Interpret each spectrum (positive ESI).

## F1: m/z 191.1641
• 75.044 → 2
• 77.060 → 2
• 93.070 → 3
• 97.101 → 32 "C7H13+ (loss of C3H10O3)"
• 103.039 → 22
• 105.070 → 2
• 115.112 → 95 "C7H15O+ (loss of C3H8O2)"
• 117.055 → 100
• 117.091 → 20 "C6H13O2+ (loss of C4H10O)"
• 119.085 → 2
• 131.086 → 5
• 133.101 → 5
• 135.065 → 4
• 135.081 → 2
• 145.101 → 7
• 149.096 → 8
• 163.112 → 3
• 173.096 → 8
• 173.133 → 4
• 173.154 → 6 "C10H21O2+ (loss of H2O)"
• 191.164 → 4 "C10H23O3+ precursor"
What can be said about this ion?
Best ion formula, uncertain: C10H23O3+. (p = 0.69). Eluted at 7.0 min.

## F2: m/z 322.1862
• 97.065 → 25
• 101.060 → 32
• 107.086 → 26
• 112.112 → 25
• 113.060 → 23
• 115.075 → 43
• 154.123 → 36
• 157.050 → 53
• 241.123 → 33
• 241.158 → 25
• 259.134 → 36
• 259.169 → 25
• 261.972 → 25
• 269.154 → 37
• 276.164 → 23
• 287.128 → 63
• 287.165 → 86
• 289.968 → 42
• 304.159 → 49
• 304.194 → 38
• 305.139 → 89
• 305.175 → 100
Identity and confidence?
Composition C14H28NO7+; not identified further. A better scan would help confirm this. Eluted at 7.0 min.

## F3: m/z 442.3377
• 81.070 → 2
• 89.060 → 5 "C4H9O2+"
• 97.065 → 2
• 99.044 → 11 "C5H7O2+"
• 99.081 → 6 "C6H11O+"
• 101.096 → 4
• 115.075 → 12 "C6H11O2+"
• 117.091 → 100 "C6H13O2+"
• 133.086 → 3
• 157.122 → 2
• 175.133 → 48 "C9H19O3+"
• 233.175 → 16 "C12H25O4+"
• 251.186 → 4 "C12H27O5+"
• 291.217 → 3
• 389.197 → 2
• 407.169 → 2
• 407.216 → 3
• 425.311 → 13 "C21H45O8+ (loss of NH3)"
Which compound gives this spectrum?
[M+NH4]+ of C21H44O8, probably PPG (7), CC(O)COC(C)COC(C)COC(C)COC(C)COC(C)COC(C)CO. Likely class: Organooxygen compounds. (p = 0.74). Eluted at 7.1 min.
Structure candidates for C21H44O8 [M+NH4]+, most likely first: 0.74 PPG (7), CC(O)COC(C)COC(C)COC(C)COC(C)COC(C)COC(C)CO; 0.04 CC(O)COCC(C)OCC(C)OCC(C)OCC(C)OCC(C)OCC(C)O; 0.22 not listed

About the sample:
Source given for the study: environmental samples
MS platform: Q Exactive
Study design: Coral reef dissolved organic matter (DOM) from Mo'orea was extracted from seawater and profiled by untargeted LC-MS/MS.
Setting: coral reef, Mo'orea
Method: Q Exactive LC-MS/MS, PPL extract
Material: seawater DOM (PPL extract)
Study: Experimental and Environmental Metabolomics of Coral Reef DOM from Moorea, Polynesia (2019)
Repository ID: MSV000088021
